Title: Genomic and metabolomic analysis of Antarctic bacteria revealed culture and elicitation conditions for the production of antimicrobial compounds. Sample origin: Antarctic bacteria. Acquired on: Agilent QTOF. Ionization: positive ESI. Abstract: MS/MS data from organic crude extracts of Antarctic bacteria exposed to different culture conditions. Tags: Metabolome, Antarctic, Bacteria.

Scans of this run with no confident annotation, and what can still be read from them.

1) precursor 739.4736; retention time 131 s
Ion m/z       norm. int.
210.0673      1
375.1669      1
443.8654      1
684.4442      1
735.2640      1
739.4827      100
Best ion formula, uncertain: C35H72NaO14+. This ion alone may not settle the call.

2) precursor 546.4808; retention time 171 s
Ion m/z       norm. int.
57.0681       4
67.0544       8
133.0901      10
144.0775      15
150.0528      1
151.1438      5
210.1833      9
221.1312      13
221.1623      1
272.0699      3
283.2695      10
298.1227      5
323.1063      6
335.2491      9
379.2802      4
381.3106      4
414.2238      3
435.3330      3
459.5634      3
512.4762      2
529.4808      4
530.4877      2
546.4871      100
Low-mass fragments fit 67.0544 C5H7+, 57.0681 C4H9+.

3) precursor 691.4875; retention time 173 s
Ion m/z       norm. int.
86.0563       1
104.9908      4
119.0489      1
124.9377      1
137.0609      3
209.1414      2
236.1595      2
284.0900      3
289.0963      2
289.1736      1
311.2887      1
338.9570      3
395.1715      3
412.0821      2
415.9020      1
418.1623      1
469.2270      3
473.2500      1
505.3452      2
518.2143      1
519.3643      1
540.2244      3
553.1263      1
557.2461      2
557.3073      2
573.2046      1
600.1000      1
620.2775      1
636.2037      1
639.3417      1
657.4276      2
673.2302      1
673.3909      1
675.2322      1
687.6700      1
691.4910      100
Best ion formula, uncertain: C39H67N2O8+. This ion alone may not settle the call.
